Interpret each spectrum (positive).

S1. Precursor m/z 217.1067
217.1072 ... 1000 [precursor]; 173.0809 ... 943 [C8H13O4+ (loss of C2H4O)]; 155.0703 ... 726 [C8H11O3+ (loss of C2H6O2)]; 111.0444 ... 553 [C6H7O2+]; 200.1293 ... 112; 89.0600 ... 97 [C4H9O2+]; 129.0551 ... 65 [C6H9O3+ (loss of C4H8O2)]; 199.0947 ... 65; 101.0601 ... 64 [C5H9O2+]; 83.0500 ... 56 [C5H7O+]
ID: [M+H]+ of C10H16O5; best candidate, uncertain: Lactone G (AA-DEG), O=C1CCCCC(=O)OCCOCCO1. tR 1.8 min.
Candidates for C10H16O5 [M+H]+, with the chance of each: Lactone G (AA-DEG), O=C1CCCCC(=O)OCCOCCO1 0.61 | other 0.39

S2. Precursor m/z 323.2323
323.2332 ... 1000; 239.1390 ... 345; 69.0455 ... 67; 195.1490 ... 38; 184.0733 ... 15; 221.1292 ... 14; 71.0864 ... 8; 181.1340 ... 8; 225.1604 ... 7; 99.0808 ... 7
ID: Tentative formulas, best first: C18H31N2O3+ 0.86. The first would be C18H30N2O3 as [M+H]+. Under C18H31N2O3+: assigned ions: 239.1390 C12H19N2O3+, 221.1292 C12H17N2O2+, 195.1490 C11H19N2O+, 69.0455 C3H5N2+. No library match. tR 1.9 min.

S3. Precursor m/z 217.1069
173.0810 ... 1000 [C8H13O4+ (loss of C2H4O)]; 217.1069 ... 904 [precursor]; 155.0702 ... 802 [C8H11O3+ (loss of C2H6O2)]; 111.0444 ... 537 [C6H7O2+]; 129.0552 ... 239 [C6H9O3+ (loss of C4H8O2)]; 101.0602 ... 82 [C5H9O2+]; 89.0601 ... 78 [C4H9O2+]; 199.0972 ... 66 [C10H15O4+ (loss of H2O)]; 91.0513 ... 51; 208.8273 ... 50
ID: [M+H]+ of C10H16O5; best candidate, uncertain: Lactone G (AA-DEG), O=C1CCCCC(=O)OCCOCCO1. This scan alone may not settle the call. tR 1.0 min.
Candidates for C10H16O5 [M+H]+, with the chance of each: Lactone G (AA-DEG), O=C1CCCCC(=O)OCCOCCO1 0.58 | other 0.42

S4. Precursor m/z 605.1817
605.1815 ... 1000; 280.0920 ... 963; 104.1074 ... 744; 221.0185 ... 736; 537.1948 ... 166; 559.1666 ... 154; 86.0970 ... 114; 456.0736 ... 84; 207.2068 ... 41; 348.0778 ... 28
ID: Small ions: 104.1074 C5H14NO+, 86.0970 C5H12N+. Formula: undetermined. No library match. tR 1.3 min.

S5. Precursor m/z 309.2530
309.2546 ... 1000 [precursor]; 69.0455 ... 268 [C3H5N2+]; 211.1447 ... 78 [C11H19N2O2+ (loss of C7H14)]; 225.1598 ... 51 [C12H21N2O2+ (loss of C6H12)]; 239.1397 ... 46; 181.1342 ... 46 [C10H17N2O+]; 71.0864 ... 45 [C5H11+]; 99.0814 ... 44 [C6H11O+]; 184.0739 ... 37; 195.1494 ... 16 [C11H19N2O+]
ID: C18H33N2O2+; most likely C18H32N2O2 as [M+H]+. No structure assigned. tR 1.7 min.
Candidates for C18H32N2O2 [M+H]+, with the chance of each: 15-imidazol-1-ylpentadecanoic acid, O=C(O)CCCCCCCCCCCCCCn1ccnc1 0.07 | tetradecyl imidazole-1-carboxylate, CCCCCCCCCCCCCCOC(=O)n1ccnc1 0.05 | CCCCCCCOC(=O)CCCCCCCn1ccnc1 (in silico) 0.03 | other 0.85

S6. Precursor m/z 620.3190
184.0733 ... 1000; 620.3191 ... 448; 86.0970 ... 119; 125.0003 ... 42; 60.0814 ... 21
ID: Small ions: 86.0970 C5H12N+. Tentative formulas, best first: C29H51NO11P+ 0.63; C34H47NNaO8+ 0.34. The first would be C29H50NO11P as [M+H]+. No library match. tR 1.8 min.

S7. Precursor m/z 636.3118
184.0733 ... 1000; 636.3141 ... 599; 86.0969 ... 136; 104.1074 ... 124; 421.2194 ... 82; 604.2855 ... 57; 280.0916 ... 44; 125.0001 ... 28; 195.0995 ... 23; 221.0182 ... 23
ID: Small ions: 104.1074 C5H14NO+, 86.0969 C5H12N+. Formula: undetermined. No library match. tR 1.3 min.

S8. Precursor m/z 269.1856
269.1860 ... 1000 [precursor]; 69.0455 ... 391 [C3H5N2+]; 69.0343 ... 294 [C4H5O+]; 237.1597 ... 99; 83.0861 ... 42 [C6H11+]; 59.0500 ... 33 [C3H7O+]; 55.0551 ... 23 [C4H7+]; 101.0601 ... 21 [C5H9O2+]; 81.0704 ... 20 [C6H9+]; 67.0551 ... 12
ID: Ion formula probably C14H25N2O3+. tR 1.5 min.

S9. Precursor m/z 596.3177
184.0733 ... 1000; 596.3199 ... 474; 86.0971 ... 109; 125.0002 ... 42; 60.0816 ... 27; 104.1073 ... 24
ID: Small ions: 86.0971 C5H12N+. Tentative formulas, best first: C32H47NNaO8+ 0.11. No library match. tR 2.0 min.

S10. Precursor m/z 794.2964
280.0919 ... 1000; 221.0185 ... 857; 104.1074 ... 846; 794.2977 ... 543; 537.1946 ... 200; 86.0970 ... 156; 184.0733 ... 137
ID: Small ions: 104.1074 C5H14NO+, 86.0970 C5H12N+. Formula: undetermined. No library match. tR 1.3 min.

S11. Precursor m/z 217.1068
173.0810 ... 1000 [C8H13O4+ (loss of C2H4O)]; 217.1072 ... 839 [precursor]; 155.0703 ... 745 [C8H11O3+ (loss of C2H6O2)]; 111.0443 ... 570 [C6H7O2+]; 129.0548 ... 155 [C6H9O3+ (loss of C4H8O2)]; 101.0603 ... 93 [C5H9O2+]; 89.0603 ... 71 [C4H9O2+]; 199.0960 ... 71; 83.0501 ... 58 [C5H7O+]; 200.1288 ... 55
ID: [M+H]+ of C10H16O5; best candidate, uncertain: Lactone G (AA-DEG), O=C1CCCCC(=O)OCCOCCO1. tR 1.6 min.
Candidates for C10H16O5 [M+H]+, with the chance of each: Lactone G (AA-DEG), O=C1CCCCC(=O)OCCOCCO1 0.61 | other 0.39

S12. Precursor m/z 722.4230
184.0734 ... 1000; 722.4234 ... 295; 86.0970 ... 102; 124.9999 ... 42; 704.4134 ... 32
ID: Small ions: 86.0970 C5H12N+. Tentative formulas, best first: C35H65NO12P+ 0.85. The first would be C35H64NO12P as [M+H]+. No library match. tR 1.8 min.

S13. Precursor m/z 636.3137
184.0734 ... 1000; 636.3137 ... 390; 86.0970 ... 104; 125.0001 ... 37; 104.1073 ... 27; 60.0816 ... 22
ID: Small ions: 86.0970 C5H12N+. Tentative formulas, best first: C29H51NO12P+ 0.63; C34H47NNaO9+ 0.19. The first would be C29H50NO12P as [M+H]+. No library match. tR 1.7 min.

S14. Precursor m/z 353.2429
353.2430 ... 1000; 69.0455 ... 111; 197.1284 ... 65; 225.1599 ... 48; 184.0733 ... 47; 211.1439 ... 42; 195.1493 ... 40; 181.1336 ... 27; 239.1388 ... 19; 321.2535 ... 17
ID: Small ions: 69.0455 C3H5N2+. Formula: undetermined. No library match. tR 1.7 min.

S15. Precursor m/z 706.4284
184.0735 ... 1000; 706.4271 ... 279 [precursor]; 86.0970 ... 104 [C5H12N+]; 125.0000 ... 47; 688.4188 ... 39; 60.0816 ... 26
ID: Ion formula probably C35H65NO11P+. tR 1.8 min.

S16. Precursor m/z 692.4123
184.0733 ... 1000; 86.0970 ... 126 [C5H12N+]; 125.0002 ... 35; 104.1073 ... 31; 674.3898 ... 24
ID: C34H63NO11P+; most likely C34H62NO11P as [M+H]+. No structure assigned. Class: Glycerophospholipids. tR 1.6 min.

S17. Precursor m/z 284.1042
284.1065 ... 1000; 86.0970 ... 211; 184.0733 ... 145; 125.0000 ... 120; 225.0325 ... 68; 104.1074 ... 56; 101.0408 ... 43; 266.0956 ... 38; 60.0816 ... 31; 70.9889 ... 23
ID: Precursor loses H2O to 266.0956, C3H9N to 225.0325. Tentative formulas, best first: C13H19NO4P+ 0.82; C18H15NNaO+ 0.10. The first would be C13H18NO4P as [M+H]+. Under C13H19NO4P+: assigned ions: 266.0956 C13H17NO3P+, 225.0325 C10H10O4P+, 104.1074 C5H14NO+, 86.0970 C5H12N+, 60.0816 C3H10N+. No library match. tR 1.1 min.

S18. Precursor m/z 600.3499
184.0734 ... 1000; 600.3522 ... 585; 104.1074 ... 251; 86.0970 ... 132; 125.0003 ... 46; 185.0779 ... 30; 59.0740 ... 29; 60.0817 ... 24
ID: Small ions: 104.1074 C5H14NO+, 86.0970 C5H12N+. Formula: undetermined. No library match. tR 1.8 min.

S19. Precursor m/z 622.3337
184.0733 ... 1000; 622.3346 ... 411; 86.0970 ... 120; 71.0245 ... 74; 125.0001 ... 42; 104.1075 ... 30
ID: Small ions: 86.0970 C5H12N+, 71.0245 C2H3N2O+. Formula: undetermined. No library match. tR 2.0 min.

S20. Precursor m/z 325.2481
325.2483 ... 1000 [precursor]; 69.0455 ... 169 [C3H5N2+]; 241.1547 ... 152 [C12H21N2O3+ (loss of C6H12)]; 153.1386 ... 35 [C9H17N2+]; 197.1285 ... 29 [C10H17N2O2+]; 184.0740 ... 26
ID: C18H33N2O3+; most likely C18H32N2O3 as [M+H]+. No structure assigned. tR 1.7 min.

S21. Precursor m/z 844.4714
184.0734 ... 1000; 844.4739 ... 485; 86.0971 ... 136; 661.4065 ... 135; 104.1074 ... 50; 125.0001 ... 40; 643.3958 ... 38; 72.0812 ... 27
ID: Small ions: 104.1074 C5H14NO+, 86.0971 C5H12N+. Formula: undetermined. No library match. tR 1.5 min.

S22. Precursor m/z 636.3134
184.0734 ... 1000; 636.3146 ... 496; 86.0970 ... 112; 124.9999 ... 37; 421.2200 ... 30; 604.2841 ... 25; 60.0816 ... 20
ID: Small ions: 86.0970 C5H12N+. Tentative formulas, best first: C29H51NO12P+ 0.56; C34H47NNaO9+ 0.41. The first would be C29H50NO12P as [M+H]+. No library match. tR 1.5 min.

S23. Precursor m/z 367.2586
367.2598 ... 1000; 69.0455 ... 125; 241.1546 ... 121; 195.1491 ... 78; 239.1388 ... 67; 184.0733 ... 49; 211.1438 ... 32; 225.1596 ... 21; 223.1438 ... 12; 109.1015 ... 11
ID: Small ions: 109.1015 C8H13+, 69.0455 C3H5N2+. Formula: undetermined. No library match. tR 1.6 min.

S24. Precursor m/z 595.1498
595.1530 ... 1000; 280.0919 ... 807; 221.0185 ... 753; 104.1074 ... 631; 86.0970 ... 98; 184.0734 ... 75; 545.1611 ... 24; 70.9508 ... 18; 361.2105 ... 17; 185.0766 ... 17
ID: Small ions: 104.1074 C5H14NO+, 86.0970 C5H12N+. Formula: undetermined. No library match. tR 1.1 min.

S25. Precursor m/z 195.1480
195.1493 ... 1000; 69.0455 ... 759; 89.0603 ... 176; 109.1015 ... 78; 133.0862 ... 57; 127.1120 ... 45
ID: Small ions: 127.1120 C8H15O+, 109.1015 C8H13+. Formula: undetermined. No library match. tR 1.1 min.

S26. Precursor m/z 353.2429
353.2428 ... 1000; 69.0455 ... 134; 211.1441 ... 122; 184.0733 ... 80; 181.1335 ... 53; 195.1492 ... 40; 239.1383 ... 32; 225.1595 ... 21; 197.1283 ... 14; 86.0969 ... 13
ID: Small ions: 86.0969 C5H12N+, 69.0455 C3H5N2+. Formula: undetermined. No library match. tR 1.9 min.

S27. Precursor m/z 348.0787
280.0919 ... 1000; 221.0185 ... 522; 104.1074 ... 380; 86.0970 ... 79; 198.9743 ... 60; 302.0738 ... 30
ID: Small ions: 104.1074 C5H14NO+, 86.0970 C5H12N+. Formula: undetermined. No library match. tR 1.3 min.

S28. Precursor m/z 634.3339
184.0734 ... 1000; 634.3345 ... 389 [precursor]; 86.0970 ... 128 [C5H12N+]; 124.9999 ... 41
ID: Ion formula probably C30H53NO11P+. tR 1.9 min.

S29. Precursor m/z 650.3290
184.0734 ... 1000; 650.3318 ... 301 [precursor]; 86.0971 ... 150 [C5H12N+]; 104.1074 ... 55 [C5H14NO+]; 125.0004 ... 53; 185.0764 ... 24
ID: Ion formula probably C30H53NO12P+. tR 1.8 min.

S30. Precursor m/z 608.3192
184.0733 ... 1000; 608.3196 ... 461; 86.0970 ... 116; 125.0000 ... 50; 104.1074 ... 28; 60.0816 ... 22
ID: Small ions: 86.0970 C5H12N+. Tentative formulas, best first: C28H51NO11P+ 0.70; C33H47NNaO8+ 0.18. The first would be C28H50NO11P as [M+H]+. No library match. tR 1.9 min.

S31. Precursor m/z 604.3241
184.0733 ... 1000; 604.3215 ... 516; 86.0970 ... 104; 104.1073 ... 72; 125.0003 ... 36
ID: Tentative formulas, best first: C29H51NO10P+ 0.66; C34H47NNaO7+ 0.09. The first would be C29H50NO10P as [M+H]+. Under C29H51NO10P+: fragment formulas: 104.1073 C5H14NO+, 86.0970 C5H12N+. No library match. tR 1.8 min.

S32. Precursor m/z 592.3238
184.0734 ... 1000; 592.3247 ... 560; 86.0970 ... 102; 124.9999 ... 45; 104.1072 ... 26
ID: Small ions: 86.0970 C5H12N+. Tentative formulas, best first: C28H51NO10P+ 0.65; C33H47NNaO7+ 0.32. The first would be C28H50NO10P as [M+H]+. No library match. tR 1.6 min.

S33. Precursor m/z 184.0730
184.0734 ... 1000; 86.0970 ... 323 [C5H12N+ (loss of H3PO4)]; 125.0000 ... 179; 60.0816 ... 72 [C3H10N+]; 72.0815 ... 36 [C4H10N+]; 73.0849 ... 21; 104.1072 ... 8
ID: The ion is C5H15NO4P+. tR 1.9 min.
Candidates for C5H14NO4P [M]+, with the chance of each: Phosphocholine, C[N+](C)(C)CCOP(=O)([O-])O 0.24 | other 0.76

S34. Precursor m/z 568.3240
184.0734 ... 1000; 568.3255 ... 585 [precursor]; 104.1074 ... 180 [C5H14NO+]; 86.0970 ... 99 [C5H12N+]; 124.9999 ... 38; 60.0816 ... 21; 59.0738 ... 20
ID: Tentatively the lipid PC 18:1;O2 (C26H50NO10P, [M+H]+). tR 1.9 min.

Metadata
Mass spectrometer: Q Exactive
Study design: LC-MS/MS data from mouse whole brain lipid extracts and lipid standard mixes were acquired to support FDR-controlled metabolite annotation for imaging mass spectrometry. The runs differ mainly in collision energy and sample type (brain extract vs standard mix).
Material: lipid standard mix
Run type: standard
Method: reverse phase LC, Q Exactive, positive mode
Title: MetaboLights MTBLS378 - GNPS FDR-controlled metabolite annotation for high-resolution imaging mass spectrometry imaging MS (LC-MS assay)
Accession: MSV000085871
